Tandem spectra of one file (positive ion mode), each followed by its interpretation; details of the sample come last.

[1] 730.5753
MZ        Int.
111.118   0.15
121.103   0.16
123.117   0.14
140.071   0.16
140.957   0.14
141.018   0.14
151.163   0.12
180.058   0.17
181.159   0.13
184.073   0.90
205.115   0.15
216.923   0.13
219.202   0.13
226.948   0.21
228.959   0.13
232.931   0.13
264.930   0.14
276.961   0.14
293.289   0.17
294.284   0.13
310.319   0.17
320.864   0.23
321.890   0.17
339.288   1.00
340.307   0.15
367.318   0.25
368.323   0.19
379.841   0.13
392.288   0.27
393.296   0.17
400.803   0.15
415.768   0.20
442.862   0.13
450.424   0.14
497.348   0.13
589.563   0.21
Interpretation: Best ion formula, uncertain: C41H81NO7P+. Observed at 795 s.

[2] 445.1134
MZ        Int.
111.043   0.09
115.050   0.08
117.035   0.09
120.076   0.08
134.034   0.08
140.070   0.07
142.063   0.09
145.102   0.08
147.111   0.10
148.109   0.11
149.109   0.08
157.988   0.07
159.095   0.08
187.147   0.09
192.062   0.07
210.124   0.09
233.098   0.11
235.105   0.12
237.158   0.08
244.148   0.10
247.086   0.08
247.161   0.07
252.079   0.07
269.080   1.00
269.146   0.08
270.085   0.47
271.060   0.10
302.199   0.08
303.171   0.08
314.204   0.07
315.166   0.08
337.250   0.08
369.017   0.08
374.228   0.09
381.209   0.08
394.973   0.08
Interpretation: Ion C22H21O10+, likely [M+H]+ of C22H20O10; structure open. Observed at 256 s.
Peak formulas, by exact mass: 269.080 = C16H13O4+ (loss of C6H8O6); 271.060 = C15H11O5+ (loss of C7H10O5)

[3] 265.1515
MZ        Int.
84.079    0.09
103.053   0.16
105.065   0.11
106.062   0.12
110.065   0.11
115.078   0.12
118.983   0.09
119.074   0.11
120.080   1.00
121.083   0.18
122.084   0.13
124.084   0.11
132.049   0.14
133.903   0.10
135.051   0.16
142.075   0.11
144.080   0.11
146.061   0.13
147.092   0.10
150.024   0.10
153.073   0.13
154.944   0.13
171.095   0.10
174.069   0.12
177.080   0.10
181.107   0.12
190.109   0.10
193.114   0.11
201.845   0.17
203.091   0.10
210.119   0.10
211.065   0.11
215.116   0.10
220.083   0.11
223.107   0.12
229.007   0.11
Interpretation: Low-mass fragments fit 105.065 C3H9N2O2+. Formula: undetermined. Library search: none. Observed at 181 s.

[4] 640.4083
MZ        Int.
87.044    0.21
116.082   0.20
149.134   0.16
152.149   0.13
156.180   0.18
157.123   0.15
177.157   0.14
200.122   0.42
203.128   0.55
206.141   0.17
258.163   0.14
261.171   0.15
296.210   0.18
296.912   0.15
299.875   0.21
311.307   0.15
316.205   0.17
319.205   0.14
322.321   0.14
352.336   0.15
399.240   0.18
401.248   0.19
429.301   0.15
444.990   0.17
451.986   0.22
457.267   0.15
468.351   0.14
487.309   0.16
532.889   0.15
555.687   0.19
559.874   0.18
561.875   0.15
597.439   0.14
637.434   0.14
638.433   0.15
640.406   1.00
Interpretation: Low-mass fragments fit 157.123 C9H17O2+, 87.044 C4H7O2+. Formula: undetermined. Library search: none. Observed at 573 s.

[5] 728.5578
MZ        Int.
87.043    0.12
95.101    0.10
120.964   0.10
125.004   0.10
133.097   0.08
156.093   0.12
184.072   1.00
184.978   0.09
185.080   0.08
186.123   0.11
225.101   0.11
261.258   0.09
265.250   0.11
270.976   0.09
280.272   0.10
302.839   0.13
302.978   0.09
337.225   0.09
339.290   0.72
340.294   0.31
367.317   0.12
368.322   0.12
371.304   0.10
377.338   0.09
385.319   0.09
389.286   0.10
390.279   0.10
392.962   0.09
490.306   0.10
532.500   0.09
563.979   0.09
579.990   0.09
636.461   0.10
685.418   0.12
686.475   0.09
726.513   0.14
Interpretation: Best ion formula, uncertain: C41H79NO7P+. Observed at 565 s.
Peak formulas, by exact mass: 184.072 = C5H15NO4P+; 185.080 = C9H13O4+; 225.101 = C11H15NO4+•; 261.258 = C19H33+; 339.290 = C21H39O3+; 389.286 = C28H37O+

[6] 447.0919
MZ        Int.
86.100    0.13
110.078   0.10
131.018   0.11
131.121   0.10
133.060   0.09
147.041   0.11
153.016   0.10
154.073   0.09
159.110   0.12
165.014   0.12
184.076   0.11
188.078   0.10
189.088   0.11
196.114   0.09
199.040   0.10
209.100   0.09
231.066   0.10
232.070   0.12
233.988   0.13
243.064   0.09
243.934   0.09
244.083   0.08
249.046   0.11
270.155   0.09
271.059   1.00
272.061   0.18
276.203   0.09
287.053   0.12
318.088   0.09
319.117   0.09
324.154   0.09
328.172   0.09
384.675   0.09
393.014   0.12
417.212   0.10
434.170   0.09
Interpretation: Best ion formula, uncertain: C21H19O11+. Some main peaks are unassigned, so the spectrum may be mixed. Observed at 225 s.

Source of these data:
Species: Mus musculus
Mass spectrometer: maXis
Study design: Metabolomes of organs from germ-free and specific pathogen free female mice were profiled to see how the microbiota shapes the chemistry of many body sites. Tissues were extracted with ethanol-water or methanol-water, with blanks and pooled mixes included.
Genotype: germ free
Extract: ethanol-water (9:1)
Health: healthy
Sex: female
Method: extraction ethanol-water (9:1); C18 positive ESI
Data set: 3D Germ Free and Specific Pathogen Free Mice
